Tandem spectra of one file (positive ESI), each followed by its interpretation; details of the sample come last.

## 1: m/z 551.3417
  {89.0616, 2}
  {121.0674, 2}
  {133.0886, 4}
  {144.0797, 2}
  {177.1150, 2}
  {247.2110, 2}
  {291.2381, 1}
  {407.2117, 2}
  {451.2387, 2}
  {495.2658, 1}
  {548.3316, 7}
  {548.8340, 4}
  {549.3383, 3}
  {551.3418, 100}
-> Small ions: 89.0616 C4H9O2+. Often a marker: 89.0616 (polyethylene glycol unit); isomers are possible. It comes off at 422 s.

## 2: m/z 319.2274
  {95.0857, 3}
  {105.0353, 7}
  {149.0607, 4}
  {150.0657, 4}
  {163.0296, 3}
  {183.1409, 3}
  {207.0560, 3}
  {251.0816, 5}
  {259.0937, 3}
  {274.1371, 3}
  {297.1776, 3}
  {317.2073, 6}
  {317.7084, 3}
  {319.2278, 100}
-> The ion is C18H32NaO3+. Another ion of the same compound would help confirm this. It comes off at 424 s.

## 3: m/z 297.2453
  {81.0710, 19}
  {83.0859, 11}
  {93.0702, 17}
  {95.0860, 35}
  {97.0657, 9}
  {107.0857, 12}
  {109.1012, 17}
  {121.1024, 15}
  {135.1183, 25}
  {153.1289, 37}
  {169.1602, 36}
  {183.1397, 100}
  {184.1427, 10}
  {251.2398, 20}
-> The ion is C18H33O3+. This scan alone may not settle the call. It comes off at 424 s.
Fragment ions: m/z 81.0710 C6H9+ | m/z 83.0859 C6H11+ | m/z 93.0702 C7H9+ | m/z 95.0860 C7H11+ | m/z 97.0657 C6H9O+ | m/z 107.0857 C8H11+ | m/z 109.1012 C8H13+ | m/z 121.1024 C9H13+ | m/z 135.1183 C10H15+ | m/z 153.1289 C10H17O+ | m/z 169.1602 C11H21O+ | m/z 183.1397 C11H19O2+ | m/z 251.2398 C17H31O+

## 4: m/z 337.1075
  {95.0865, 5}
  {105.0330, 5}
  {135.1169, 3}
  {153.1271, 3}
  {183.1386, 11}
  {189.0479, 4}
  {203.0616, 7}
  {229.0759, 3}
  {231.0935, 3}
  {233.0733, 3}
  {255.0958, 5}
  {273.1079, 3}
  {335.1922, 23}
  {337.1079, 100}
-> Ion formula probably C18H18NaO5+. Another ion of the same compound would help confirm this. It comes off at 425 s.

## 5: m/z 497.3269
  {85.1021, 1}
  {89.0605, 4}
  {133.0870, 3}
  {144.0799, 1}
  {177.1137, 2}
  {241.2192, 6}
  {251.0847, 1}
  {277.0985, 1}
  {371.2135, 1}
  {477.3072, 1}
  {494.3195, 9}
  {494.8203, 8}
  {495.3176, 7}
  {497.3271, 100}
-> Small ions: 89.0605 C4H9O2+, 85.1021 C6H13+. Often a marker: 89.0605 (polyethylene glycol unit); isomers are possible. It comes off at 426 s.

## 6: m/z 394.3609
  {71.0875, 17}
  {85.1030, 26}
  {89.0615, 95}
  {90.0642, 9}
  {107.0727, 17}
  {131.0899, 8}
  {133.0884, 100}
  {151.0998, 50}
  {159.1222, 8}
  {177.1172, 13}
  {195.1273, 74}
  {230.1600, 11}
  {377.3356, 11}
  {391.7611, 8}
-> Losses from the precursor: NH3 to 377.3356. Small ions: 89.0615 C4H9O2+, 85.1030 C6H13+. Often a marker: 89.0615 (polyethylene glycol unit); isomers are possible. It comes off at 452 s.

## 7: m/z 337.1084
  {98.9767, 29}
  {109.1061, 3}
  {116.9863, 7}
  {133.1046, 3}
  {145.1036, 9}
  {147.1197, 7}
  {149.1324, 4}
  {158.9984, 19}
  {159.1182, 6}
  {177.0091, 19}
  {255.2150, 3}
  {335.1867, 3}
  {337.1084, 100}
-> Ion formula probably C18H18NaO5+. Another ion of the same compound would help confirm this. It comes off at 464 s.

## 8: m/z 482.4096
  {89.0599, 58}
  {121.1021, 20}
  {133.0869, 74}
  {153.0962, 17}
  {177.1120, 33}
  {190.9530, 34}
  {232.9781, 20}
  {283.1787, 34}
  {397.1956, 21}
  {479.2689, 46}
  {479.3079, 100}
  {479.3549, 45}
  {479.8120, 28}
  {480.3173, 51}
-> Ion formula probably C25H56NO7+. This scan alone may not settle the call. It comes off at 469 s.

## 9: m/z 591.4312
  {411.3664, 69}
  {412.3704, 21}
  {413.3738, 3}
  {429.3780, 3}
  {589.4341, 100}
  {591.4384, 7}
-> Ion formula probably C35H59O7+. This scan alone may not settle the call. It comes off at 481 s.

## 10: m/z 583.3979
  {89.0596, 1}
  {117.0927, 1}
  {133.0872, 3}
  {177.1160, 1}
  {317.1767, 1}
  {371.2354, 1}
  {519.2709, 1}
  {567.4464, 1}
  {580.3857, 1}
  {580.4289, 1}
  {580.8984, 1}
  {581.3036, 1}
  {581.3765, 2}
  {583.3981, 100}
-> Small ions: 117.0927 C6H13O2+, 89.0596 C4H9O2+. Often a marker: 89.0596 (polyethylene glycol unit); isomers are possible. It comes off at 486 s.

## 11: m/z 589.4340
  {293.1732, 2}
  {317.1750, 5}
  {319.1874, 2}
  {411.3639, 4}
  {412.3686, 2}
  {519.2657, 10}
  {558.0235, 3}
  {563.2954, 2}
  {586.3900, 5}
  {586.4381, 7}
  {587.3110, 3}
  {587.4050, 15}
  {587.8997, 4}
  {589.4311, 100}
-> Ion formula probably C30H62NaO9+. Another ion of the same compound would help confirm this. It comes off at 488 s.

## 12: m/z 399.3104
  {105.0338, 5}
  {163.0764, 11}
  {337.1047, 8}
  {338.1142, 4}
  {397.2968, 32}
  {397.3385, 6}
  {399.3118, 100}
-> Formula candidates: C23H43O5+, score 0.28. It comes off at 492 s.

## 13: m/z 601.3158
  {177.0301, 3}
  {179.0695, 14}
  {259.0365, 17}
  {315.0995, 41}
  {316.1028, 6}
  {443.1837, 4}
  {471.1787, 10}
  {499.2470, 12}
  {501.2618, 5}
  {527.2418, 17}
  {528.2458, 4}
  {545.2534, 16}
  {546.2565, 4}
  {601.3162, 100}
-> Ion C28H51NaO10P+, likely [M+Na]+ of C28H51O10P; structure open. This scan alone may not settle the call. It comes off at 492 s.
Fragment ions: m/z 443.1837 C19H33NaO8P+ | m/z 471.1787 C20H33NaO9P+ | m/z 527.2418 C24H41NaO9P+ | m/z 545.2534 C24H43NaO10P+ | m/z 601.3162 precursor

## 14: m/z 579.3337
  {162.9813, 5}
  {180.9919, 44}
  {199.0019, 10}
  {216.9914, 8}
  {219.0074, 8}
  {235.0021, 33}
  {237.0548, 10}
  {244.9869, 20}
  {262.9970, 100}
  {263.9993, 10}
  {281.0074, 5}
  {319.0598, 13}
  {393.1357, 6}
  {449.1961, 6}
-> Ion formula probably C28H52O10P+. Another ion of the same compound would help confirm this. It comes off at 493 s.

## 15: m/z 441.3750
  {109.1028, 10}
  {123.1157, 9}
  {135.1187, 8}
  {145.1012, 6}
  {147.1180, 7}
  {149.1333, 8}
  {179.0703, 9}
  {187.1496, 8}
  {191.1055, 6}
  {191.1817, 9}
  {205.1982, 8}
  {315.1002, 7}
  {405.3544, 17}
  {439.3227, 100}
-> The ion is C30H49O2+. This scan alone may not settle the call. It comes off at 503 s.

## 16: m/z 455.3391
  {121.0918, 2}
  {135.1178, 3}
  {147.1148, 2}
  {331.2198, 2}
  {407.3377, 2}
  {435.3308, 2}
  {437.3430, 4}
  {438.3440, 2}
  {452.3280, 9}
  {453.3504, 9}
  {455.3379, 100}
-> Losses from the precursor: HF to 435.3308, CH4S to 407.3377. Small ions: 135.1178 C10H15+. It comes off at 506 s.

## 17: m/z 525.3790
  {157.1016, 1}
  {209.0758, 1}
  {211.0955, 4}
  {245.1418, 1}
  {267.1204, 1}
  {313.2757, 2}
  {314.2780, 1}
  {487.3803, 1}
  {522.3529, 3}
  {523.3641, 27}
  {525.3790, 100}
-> The ion is C28H54NaO7+. This scan alone may not settle the call. It comes off at 514 s.

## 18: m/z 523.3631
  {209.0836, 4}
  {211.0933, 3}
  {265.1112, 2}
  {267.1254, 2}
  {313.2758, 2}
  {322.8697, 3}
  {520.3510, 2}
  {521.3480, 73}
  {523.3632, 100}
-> Ion formula probably C28H52NaO7+. It comes off at 517 s.

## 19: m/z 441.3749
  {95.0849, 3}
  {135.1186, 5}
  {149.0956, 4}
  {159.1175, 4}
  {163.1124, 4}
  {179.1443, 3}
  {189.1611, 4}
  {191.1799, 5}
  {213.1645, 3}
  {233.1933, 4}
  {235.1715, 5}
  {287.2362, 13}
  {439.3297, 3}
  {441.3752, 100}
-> Likely 11-oxo-alpha-amyrin, CC1CCC2(C)CCC3(C)C(=CC(=O)C4C5(C)CCC(O)C(C)(C)C5CCC43C)C2C1C or a close isomer (C30H48O2, [M+H]+). Class: Prenol lipids. It comes off at 538 s.
Possible structures for C30H48O2 [M+H]+ (probability): 11-oxo-alpha-amyrin, CC1CCC2(C)CCC3(C)C(=CC(=O)C4C5(C)CCC(O)C(C)(C)C5CCC43C)C2C1C (47%) | 11-oxo-beta-amyrin, CC1(C)CCC2(C)CCC3(C)C(=CC(=O)C4C5(C)CCC(O)C(C)(C)C5CCC43C)C2C1 (29%) | other (24%)
Fragment ions: m/z 95.0849 C7H11+ | m/z 135.1186 C10H15+ | m/z 149.0956 C10H13O+ | m/z 159.1175 C12H15+ | m/z 163.1124 C11H15O+ | m/z 179.1443 C12H19O+ | m/z 191.1799 C14H23+ | m/z 213.1645 C16H21+ | m/z 235.1715 C15H23O2+ | m/z 287.2362 C20H31O+ | m/z 441.3752 precursor

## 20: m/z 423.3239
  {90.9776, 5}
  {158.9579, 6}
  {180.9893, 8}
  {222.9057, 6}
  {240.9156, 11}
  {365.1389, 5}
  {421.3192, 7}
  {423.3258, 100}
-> Ion formula probably C27H44NaO2+. Another ion of the same compound would help confirm this. It comes off at 539 s.

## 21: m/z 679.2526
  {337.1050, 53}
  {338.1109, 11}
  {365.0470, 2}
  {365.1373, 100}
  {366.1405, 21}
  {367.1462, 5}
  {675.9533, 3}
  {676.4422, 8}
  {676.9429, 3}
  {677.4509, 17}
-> Formula candidates: C40H39O10+, score 0.17. It comes off at 542 s.

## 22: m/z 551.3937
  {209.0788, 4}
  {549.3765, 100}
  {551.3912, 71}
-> Ion formula probably C30H56NaO7+. It comes off at 547 s.

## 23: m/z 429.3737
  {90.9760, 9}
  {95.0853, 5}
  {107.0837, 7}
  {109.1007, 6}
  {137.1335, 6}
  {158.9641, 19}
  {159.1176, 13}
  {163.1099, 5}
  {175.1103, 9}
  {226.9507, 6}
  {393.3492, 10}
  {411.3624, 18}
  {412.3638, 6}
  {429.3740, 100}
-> Ion C29H49O2+, likely [M+H]+ of C29H48O2; structure open. Class: Steroids and steroid derivatives. It comes off at 565 s.
Possible structures for C29H48O2 [M+H]+ (probability): CCC(CCC(C)C1CCC2C3C(=O)C=C4CC(O)CCC4(C)C3CCC12C)C(C)C (38%) | 6alpha-hydroxystigmast-4-en-3-one, CCC(CCC(C)C1CCC2C3CC(O)C4=CC(=O)CCC4(C)C3CCC12C)C(C)C (9%) | CCC(CCC(C)C1CCC2C3C(C=O)=C4CC(O)CCC4(C)C3CCC12C)C(C)C (8%) | CC(=O)C1C=C2CC(O)CCC2(C)C2CCC3(C)C(C(C)CCCC(C)C)CCC3C12 (4%) | other (41%)
Fragment ions: m/z 95.0853 C7H11+ | m/z 109.1007 C8H13+ | m/z 137.1335 C10H17+ | m/z 159.1176 C12H15+ | m/z 175.1103 C12H15O+ | m/z 393.3492 C29H45+ | m/z 411.3624 C29H47O+ | m/z 429.3740 precursor

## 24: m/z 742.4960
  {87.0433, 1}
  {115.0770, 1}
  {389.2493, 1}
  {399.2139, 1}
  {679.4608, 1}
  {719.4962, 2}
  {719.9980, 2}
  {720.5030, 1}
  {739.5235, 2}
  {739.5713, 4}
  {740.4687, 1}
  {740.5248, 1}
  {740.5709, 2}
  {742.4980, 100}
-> Small ions: 115.0770 C6H11O2+, 87.0433 C4H7O2+. It comes off at 573 s.

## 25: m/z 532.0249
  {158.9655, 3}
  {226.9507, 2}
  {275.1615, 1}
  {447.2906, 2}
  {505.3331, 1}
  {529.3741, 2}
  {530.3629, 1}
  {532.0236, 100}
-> Reads as inorganic or metal-containing ion. This scan alone may not settle the call. It comes off at 579 s.

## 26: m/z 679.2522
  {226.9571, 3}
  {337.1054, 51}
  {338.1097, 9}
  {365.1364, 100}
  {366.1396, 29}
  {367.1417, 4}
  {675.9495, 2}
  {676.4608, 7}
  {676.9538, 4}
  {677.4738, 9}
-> Formula candidates: C40H39O10+, score 0.19. It comes off at 593 s.

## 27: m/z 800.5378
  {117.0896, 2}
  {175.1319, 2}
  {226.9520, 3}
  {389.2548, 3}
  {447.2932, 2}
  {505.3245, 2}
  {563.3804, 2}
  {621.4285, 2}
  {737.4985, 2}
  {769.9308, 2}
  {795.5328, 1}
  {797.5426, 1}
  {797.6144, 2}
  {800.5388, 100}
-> Unknown. It comes off at 594 s.

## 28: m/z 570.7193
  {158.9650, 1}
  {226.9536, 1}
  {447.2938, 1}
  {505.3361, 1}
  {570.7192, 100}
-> Reads as inorganic or metal-containing ion. This scan alone may not settle the call. It comes off at 601 s.

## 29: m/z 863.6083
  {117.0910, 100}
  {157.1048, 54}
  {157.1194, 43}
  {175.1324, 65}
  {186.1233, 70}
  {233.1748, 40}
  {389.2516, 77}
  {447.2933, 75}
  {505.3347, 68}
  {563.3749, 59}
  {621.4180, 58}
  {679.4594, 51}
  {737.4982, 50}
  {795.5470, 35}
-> Losses from the precursor: C5H8 to 795.5470. It comes off at 603 s.

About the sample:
Organism or sample type: Homo sapiens
Mass spectrometer: impact
Study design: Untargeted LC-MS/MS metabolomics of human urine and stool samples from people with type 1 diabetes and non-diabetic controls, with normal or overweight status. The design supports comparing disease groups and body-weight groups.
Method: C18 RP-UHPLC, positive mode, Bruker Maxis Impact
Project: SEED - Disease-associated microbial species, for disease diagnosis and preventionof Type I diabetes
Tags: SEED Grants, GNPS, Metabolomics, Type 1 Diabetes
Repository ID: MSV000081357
